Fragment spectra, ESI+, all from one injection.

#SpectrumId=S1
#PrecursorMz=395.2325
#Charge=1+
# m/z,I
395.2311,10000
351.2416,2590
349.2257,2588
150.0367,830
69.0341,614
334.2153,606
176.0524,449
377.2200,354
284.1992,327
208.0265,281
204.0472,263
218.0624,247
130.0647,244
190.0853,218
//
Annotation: Best ion formula, uncertain: C24H31N2O3+. Confidence 0.53. Eluted at 2252 s.
Annotated peaks: 69.0341 C4H5O+ | 130.0647 C9H8N+ | 190.0853 C11H12NO2+ | 284.1992 C19H26NO+ | 334.2153 C23H28NO+ | 349.2257 C23H29N2O+ | 351.2416 C23H31N2O+ | 377.2200 C24H29N2O2+ | 395.2311 C24H31N2O3+ precursor

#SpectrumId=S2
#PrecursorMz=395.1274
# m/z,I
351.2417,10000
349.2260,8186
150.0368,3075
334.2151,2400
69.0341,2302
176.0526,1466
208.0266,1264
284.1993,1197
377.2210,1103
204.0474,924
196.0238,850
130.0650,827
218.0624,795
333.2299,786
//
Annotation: Low-mass fragments fit 130.0650 C9H8N+, 69.0341 C4H5O+. Formula: undetermined. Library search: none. Eluted at 2252 s.

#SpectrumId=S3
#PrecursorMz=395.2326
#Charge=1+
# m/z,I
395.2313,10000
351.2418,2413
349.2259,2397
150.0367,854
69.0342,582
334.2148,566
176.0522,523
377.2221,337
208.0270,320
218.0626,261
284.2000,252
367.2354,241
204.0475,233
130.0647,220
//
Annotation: Best ion formula, uncertain: C24H31N2O3+. Confidence 0.53. Eluted at 2253 s.
Annotated peaks: 69.0342 C4H5O+ | 130.0647 C9H8N+ | 284.2000 C19H26NO+ | 334.2148 C23H28NO+ | 349.2259 C23H29N2O+ | 351.2418 C23H31N2O+ | 367.2354 C23H31N2O2+ | 377.2221 C24H29N2O2+ | 395.2313 C24H31N2O3+ precursor

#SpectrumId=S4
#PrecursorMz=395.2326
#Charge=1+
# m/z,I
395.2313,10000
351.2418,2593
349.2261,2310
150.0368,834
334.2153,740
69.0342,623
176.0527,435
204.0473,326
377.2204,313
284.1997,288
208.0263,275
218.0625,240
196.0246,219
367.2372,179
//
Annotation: Best ion formula, uncertain: C24H31N2O3+. Confidence 0.53. Eluted at 2254 s.
Annotated peaks: 69.0342 C4H5O+ | 284.1997 C19H26NO+ | 334.2153 C23H28NO+ | 349.2261 C23H29N2O+ | 351.2418 C23H31N2O+ | 367.2372 C23H31N2O2+ | 377.2204 C24H29N2O2+ | 395.2313 C24H31N2O3+ precursor

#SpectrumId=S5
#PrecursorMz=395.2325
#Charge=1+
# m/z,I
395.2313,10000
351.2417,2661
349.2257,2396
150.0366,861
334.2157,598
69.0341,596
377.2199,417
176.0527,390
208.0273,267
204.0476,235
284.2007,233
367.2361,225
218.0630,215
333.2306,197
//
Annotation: Best ion formula, uncertain: C24H31N2O3+. Confidence 0.53. Eluted at 2256 s.
Annotated peaks: 69.0341 C4H5O+ | 284.2007 C19H26NO+ | 333.2306 C23H29N2+ | 334.2157 C23H28NO+ | 349.2257 C23H29N2O+ | 351.2417 C23H31N2O+ | 367.2361 C23H31N2O2+ | 377.2199 C24H29N2O2+ | 395.2313 C24H31N2O3+ precursor

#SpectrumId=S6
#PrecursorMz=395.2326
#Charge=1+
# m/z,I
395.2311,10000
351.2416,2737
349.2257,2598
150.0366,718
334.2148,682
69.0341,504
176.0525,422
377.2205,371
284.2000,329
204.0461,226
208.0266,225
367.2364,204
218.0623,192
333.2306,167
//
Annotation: Best ion formula, uncertain: C24H31N2O3+. Confidence 0.53. Eluted at 2257 s.
Annotated peaks: 69.0341 C4H5O+ | 284.2000 C19H26NO+ | 333.2306 C23H29N2+ | 334.2148 C23H28NO+ | 349.2257 C23H29N2O+ | 351.2416 C23H31N2O+ | 367.2364 C23H31N2O2+ | 377.2205 C24H29N2O2+ | 395.2311 C24H31N2O3+ precursor

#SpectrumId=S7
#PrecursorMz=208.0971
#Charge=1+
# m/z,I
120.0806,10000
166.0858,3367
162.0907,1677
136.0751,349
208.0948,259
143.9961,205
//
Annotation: [M+H]+ of C11H13NO3; best candidate, uncertain: N-acetylphenylalanine, CC(=O)NC(Cc1ccccc1)C(=O)O. Class: Carboxylic acids and derivatives. Confidence 0.61. Eluted at 2261 s.
Annotated peaks: 120.0806 C8H10N+ | 162.0907 C10H12NO+ | 166.0858 C9H12NO2+ | 208.0948 C11H14NO3+ precursor
Structure candidates for C11H13NO3 [M+H]+, most likely first: N-acetylphenylalanine, CC(=O)NC(Cc1ccccc1)C(=O)O: 61% | none of these: 39%

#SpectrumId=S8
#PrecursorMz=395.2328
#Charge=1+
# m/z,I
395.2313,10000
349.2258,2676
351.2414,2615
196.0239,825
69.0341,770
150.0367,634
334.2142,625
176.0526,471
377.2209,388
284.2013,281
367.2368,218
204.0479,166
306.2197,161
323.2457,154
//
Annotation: Best ion formula, uncertain: C24H31N2O3+. Confidence 0.53. Eluted at 2264 s.
Annotated peaks: 69.0341 C4H5O+ | 284.2013 C19H26NO+ | 306.2197 C22H28N+ | 323.2457 C22H31N2+ | 334.2142 C23H28NO+ | 349.2258 C23H29N2O+ | 351.2414 C23H31N2O+ | 367.2368 C23H31N2O2+ | 377.2209 C24H29N2O2+ | 395.2313 C24H31N2O3+ precursor

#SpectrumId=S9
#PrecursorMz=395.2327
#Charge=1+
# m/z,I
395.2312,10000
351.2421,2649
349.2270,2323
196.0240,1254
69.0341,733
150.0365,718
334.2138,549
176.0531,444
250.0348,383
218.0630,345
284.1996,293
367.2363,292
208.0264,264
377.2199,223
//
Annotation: Best ion formula, uncertain: C24H31N2O3+. Confidence 0.53. Eluted at 2265 s.
Annotated peaks: 69.0341 C4H5O+ | 284.1996 C19H26NO+ | 334.2138 C23H28NO+ | 349.2270 C23H29N2O+ | 351.2421 C23H31N2O+ | 367.2363 C23H31N2O2+ | 377.2199 C24H29N2O2+ | 395.2312 C24H31N2O3+ precursor

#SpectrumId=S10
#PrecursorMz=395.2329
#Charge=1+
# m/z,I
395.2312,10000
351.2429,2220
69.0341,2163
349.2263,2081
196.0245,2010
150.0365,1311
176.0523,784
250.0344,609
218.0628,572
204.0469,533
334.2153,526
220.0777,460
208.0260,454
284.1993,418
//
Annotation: Best ion formula, uncertain: C24H31N2O3+. Confidence 0.53. Eluted at 2267 s.
Annotated peaks: 69.0341 C4H5O+ | 284.1993 C19H26NO+ | 334.2153 C23H28NO+ | 349.2263 C23H29N2O+ | 351.2429 C23H31N2O+ | 395.2312 C24H31N2O3+ precursor

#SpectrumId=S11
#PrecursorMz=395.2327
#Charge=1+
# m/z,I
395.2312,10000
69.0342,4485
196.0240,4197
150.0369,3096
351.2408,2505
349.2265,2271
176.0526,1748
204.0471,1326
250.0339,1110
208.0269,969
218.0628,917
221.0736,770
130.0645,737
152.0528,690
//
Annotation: Composition C24H31N2O3+; not identified further. This scan alone may not settle the call. Eluted at 2269 s.

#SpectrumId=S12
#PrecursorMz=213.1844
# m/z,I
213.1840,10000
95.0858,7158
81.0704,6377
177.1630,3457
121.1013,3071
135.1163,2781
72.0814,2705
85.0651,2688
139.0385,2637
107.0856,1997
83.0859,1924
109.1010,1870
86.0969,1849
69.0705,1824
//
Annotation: Mass differences fit 2 H2O to 177.1630. Low-mass fragments fit 109.1010 C8H13+, 95.0858 C7H11+, 85.0651 C5H9O+, 83.0859 C6H11+, 81.0704 C6H9+, 69.0705 C5H9+. Formula: undetermined. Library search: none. Eluted at 2270 s.

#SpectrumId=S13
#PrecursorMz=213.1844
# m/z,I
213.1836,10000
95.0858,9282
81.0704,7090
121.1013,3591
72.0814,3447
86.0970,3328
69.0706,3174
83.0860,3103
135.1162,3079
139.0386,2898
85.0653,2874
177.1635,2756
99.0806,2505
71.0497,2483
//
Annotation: Mass differences fit 2 H2O to 177.1635. Low-mass fragments fit 99.0806 C6H11O+, 95.0858 C7H11+, 85.0653 C5H9O+, 83.0860 C6H11+, 81.0704 C6H9+, 71.0497 C4H7O+, 69.0706 C5H9+. Formula: undetermined. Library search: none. Eluted at 2273 s.

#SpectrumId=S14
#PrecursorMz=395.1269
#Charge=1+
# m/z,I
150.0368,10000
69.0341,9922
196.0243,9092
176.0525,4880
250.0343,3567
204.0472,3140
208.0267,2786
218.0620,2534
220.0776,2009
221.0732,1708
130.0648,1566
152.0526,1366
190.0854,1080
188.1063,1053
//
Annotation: Low-mass fragments fit 130.0648 C9H8N+, 69.0341 C4H5O+. Often a marker: 130.0648 (indole methylene); isomers are possible. Formula candidates: C18H23N2O6S+ (100% of fragment height). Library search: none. Eluted at 2275 s.

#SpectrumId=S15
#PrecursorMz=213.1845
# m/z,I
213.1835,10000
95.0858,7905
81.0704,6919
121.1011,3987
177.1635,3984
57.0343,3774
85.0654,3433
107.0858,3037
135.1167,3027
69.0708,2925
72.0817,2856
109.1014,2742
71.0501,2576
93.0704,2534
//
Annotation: Mass differences fit 2 H2O to 177.1635. Low-mass fragments fit 109.1014 C8H13+, 95.0858 C7H11+, 85.0654 C5H9O+, 81.0704 C6H9+, 57.0343 C3H5O+. Formula: undetermined. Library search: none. Eluted at 2275 s.

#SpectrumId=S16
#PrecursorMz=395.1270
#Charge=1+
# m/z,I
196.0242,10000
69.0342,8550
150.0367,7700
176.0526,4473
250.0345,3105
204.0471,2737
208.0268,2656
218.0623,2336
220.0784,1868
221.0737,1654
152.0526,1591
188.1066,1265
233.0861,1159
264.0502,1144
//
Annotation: Low-mass fragments fit 69.0342 C4H5O+. Formula candidates: C18H23N2O6S+ (100% of fragment height). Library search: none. Eluted at 2276 s.

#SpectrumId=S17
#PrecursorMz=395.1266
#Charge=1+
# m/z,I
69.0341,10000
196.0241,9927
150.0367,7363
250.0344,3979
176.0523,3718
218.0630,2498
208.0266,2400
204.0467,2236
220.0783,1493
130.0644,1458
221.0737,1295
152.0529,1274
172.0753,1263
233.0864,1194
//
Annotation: Low-mass fragments fit 130.0644 C9H8N+, 69.0341 C4H5O+. Formula candidates: C18H23N2O6S+ (100% of fragment height). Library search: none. Eluted at 2278 s.

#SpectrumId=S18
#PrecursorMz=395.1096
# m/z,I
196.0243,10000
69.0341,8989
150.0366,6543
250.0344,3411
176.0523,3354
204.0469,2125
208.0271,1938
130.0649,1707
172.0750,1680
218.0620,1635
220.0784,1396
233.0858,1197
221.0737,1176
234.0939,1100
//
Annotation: Likely formula C18H22N2O4S2 ([M+H]+, ion C18H23N2O4S2+). This scan alone may not settle the call. Confidence 0.77. Eluted at 2279 s.
Annotated peaks: 69.0341 C4H5O+ | 130.0649 C9H8N+ | 150.0366 C8H8NS+ | 172.0750 C11H10NO+ | 176.0523 C10H10NS+ | 196.0243 C9H10NS2+ | 204.0469 C11H10NOS+ | 218.0620 C12H12NOS+ | 220.0784 C12H14NOS+ | 221.0737 C11H13N2OS+ | 233.0858 C13H15NOS+• | 234.0939 C13H16NOS+ | 250.0344 C12H12NOS2+

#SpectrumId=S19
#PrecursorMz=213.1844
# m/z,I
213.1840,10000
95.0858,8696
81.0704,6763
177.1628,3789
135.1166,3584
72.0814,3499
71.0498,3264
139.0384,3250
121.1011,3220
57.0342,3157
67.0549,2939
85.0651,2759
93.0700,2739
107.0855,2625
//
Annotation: Mass differences fit 2 H2O to 177.1628. Low-mass fragments fit 95.0858 C7H11+, 85.0651 C5H9O+, 81.0704 C6H9+, 71.0498 C4H7O+, 67.0549 C5H7+, 57.0342 C3H5O+. Formula: undetermined. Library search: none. Eluted at 2280 s.

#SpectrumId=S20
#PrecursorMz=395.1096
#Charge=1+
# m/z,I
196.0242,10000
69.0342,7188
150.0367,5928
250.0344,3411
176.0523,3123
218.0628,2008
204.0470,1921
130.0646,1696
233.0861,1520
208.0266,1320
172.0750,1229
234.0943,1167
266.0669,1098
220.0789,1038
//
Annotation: Likely formula C18H22N2O4S2 ([M+H]+, ion C18H23N2O4S2+). This scan alone may not settle the call. Confidence 0.71. Eluted at 2281 s.
Annotated peaks: 69.0342 C4H5O+ | 130.0646 C9H8N+ | 150.0367 C8H8NS+ | 172.0750 C11H10NO+ | 176.0523 C10H10NS+ | 196.0242 C9H10NS2+ | 204.0470 C11H10NOS+ | 218.0628 C12H12NOS+ | 220.0789 C12H14NOS+ | 233.0861 C13H15NOS+• | 234.0943 C13H16NOS+ | 250.0344 C12H12NOS2+ | 266.0669 C13H16NOS2+

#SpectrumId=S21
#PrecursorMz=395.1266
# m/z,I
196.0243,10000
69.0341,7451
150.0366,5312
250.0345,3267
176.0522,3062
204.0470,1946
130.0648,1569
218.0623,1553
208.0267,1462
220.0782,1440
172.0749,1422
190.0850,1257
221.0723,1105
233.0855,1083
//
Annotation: Low-mass fragments fit 130.0648 C9H8N+, 69.0341 C4H5O+. Often a marker: 130.0648 (indole methylene); isomers are possible. Formula candidates: C18H23N2O6S+ (100% of fragment height). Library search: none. Eluted at 2281 s.

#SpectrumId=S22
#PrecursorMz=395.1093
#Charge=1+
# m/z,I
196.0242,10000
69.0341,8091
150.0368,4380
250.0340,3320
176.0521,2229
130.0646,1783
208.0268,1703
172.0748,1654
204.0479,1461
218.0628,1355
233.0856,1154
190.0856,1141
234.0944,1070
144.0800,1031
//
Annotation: Likely formula C18H22N2O4S2 ([M+H]+, ion C18H23N2O4S2+). This scan alone may not settle the call. Confidence 0.75. Eluted at 2282 s.
Annotated peaks: 69.0341 C4H5O+ | 130.0646 C9H8N+ | 144.0800 C10H10N+ | 150.0368 C8H8NS+ | 172.0748 C11H10NO+ | 176.0521 C10H10NS+ | 190.0856 C11H12NO2+ | 196.0242 C9H10NS2+ | 204.0479 C11H10NOS+ | 218.0628 C12H12NOS+ | 233.0856 C13H15NOS+• | 234.0944 C13H16NOS+ | 250.0340 C12H12NOS2+

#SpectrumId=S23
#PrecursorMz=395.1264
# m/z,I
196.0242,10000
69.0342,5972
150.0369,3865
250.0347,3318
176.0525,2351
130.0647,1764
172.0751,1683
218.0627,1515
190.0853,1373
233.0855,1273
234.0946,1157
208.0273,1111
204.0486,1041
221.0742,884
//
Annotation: Low-mass fragments fit 130.0647 C9H8N+, 69.0342 C4H5O+. Often a marker: 130.0647 (indole methylene); isomers are possible. Formula candidates: C18H23N2O6S+ (100% of fragment height). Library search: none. Eluted at 2282 s.

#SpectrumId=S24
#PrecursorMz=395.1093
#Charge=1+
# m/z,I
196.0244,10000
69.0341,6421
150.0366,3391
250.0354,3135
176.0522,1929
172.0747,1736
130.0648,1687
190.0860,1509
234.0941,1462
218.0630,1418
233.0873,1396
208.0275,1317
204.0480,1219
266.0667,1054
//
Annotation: Likely formula C18H22N2O4S2 ([M+H]+, ion C18H23N2O4S2+). This scan alone may not settle the call. Confidence 0.74. Eluted at 2283 s.
Annotated peaks: 69.0341 C4H5O+ | 130.0648 C9H8N+ | 150.0366 C8H8NS+ | 172.0747 C11H10NO+ | 176.0522 C10H10NS+ | 190.0860 C11H12NO2+ | 196.0244 C9H10NS2+ | 204.0480 C11H10NOS+ | 218.0630 C12H12NOS+ | 233.0873 C13H15NOS+• | 234.0941 C13H16NOS+ | 250.0354 C12H12NOS2+ | 266.0667 C13H16NOS2+

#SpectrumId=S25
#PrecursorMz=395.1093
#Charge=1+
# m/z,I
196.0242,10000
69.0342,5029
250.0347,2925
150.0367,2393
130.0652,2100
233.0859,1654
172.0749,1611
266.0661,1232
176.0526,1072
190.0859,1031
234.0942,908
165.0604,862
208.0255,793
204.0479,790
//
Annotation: Likely formula C18H22N2O4S2 ([M+H]+, ion C18H23N2O4S2+). This scan alone may not settle the call. Confidence 0.76. Eluted at 2285 s.
Annotated peaks: 69.0342 C4H5O+ | 130.0652 C9H8N+ | 150.0367 C8H8NS+ | 172.0749 C11H10NO+ | 176.0526 C10H10NS+ | 190.0859 C11H12NO2+ | 196.0242 C9H10NS2+ | 204.0479 C11H10NOS+ | 208.0255 C10H10NS2+ | 233.0859 C13H15NOS+• | 234.0942 C13H16NOS+ | 250.0347 C12H12NOS2+ | 266.0661 C13H16NOS2+

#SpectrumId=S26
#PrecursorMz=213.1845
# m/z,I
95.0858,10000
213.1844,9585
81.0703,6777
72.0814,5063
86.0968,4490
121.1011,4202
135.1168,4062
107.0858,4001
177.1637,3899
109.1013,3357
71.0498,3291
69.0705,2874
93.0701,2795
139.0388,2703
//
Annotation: Mass differences fit 2 H2O to 177.1637. Low-mass fragments fit 109.1013 C8H13+, 95.0858 C7H11+, 81.0703 C6H9+, 71.0498 C4H7O+, 69.0705 C5H9+. Formula: undetermined. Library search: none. Eluted at 2289 s.

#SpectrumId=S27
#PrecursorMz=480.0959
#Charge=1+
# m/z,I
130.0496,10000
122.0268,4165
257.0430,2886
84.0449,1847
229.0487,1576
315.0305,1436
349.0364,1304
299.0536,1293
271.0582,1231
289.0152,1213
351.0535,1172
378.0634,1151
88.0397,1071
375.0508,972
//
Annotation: Likely formula C21H21NO10S ([M+H]+, ion C21H22NO10S+). Class: Carboxylic acids and derivatives. This scan alone may not settle the call. Confidence 0.92. Eluted at 2291 s.
Annotated peaks: 84.0449 C4H6NO+ | 88.0397 C3H6NO2+ | 122.0268 C3H8NO2S+ | 130.0496 C5H8NO3+ | 229.0487 C13H9O4+ | 257.0430 C14H9O5+ | 289.0152 C14H9O5S+ | 315.0305 C16H11O5S+ | 349.0364 C16H13O7S+ | 351.0535 C16H15O7S+ | 378.0634 C17H16NO7S+

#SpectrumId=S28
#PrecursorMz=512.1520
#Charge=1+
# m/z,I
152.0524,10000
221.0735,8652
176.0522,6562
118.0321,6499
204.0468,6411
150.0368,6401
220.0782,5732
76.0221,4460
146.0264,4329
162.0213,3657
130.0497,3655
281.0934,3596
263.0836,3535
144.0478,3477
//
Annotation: Best ion formula, uncertain: C22H30N3O7S2+. Confidence 0.62. Eluted at 2294 s.
Annotated peaks: 76.0221 C2H6NS+ | 118.0321 C4H8NOS+ | 130.0497 C5H8NO3+ | 144.0478 C6H10NOS+ | 146.0264 C5H8NO2S+ | 150.0368 C8H8NS+ | 152.0524 C8H10NS+ | 162.0213 C5H8NO3S+ | 176.0522 C10H10NS+ | 204.0468 C11H10NOS+ | 220.0782 C12H14NOS+ | 221.0735 C11H13N2OS+ | 281.0934 C13H17N2O3S+

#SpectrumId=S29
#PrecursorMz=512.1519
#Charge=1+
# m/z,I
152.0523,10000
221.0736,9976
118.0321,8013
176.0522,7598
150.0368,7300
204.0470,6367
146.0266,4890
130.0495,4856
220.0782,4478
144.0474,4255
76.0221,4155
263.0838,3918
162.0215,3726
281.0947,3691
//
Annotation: Best ion formula, uncertain: C22H30N3O7S2+. Confidence 0.62. Eluted at 2296 s.
Annotated peaks: 76.0221 C2H6NS+ | 118.0321 C4H8NOS+ | 130.0495 C5H8NO3+ | 144.0474 C6H10NOS+ | 146.0266 C5H8NO2S+ | 150.0368 C8H8NS+ | 152.0523 C8H10NS+ | 162.0215 C5H8NO3S+ | 176.0522 C10H10NS+ | 204.0470 C11H10NOS+ | 220.0782 C12H14NOS+ | 221.0736 C11H13N2OS+

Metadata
Species: Streptomyces coelicolor
MS platform: Diones UltiMate 3000
Preparation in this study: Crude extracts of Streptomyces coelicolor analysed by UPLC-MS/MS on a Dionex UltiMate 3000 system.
Title: Streptomyces data August 2019
MassIVE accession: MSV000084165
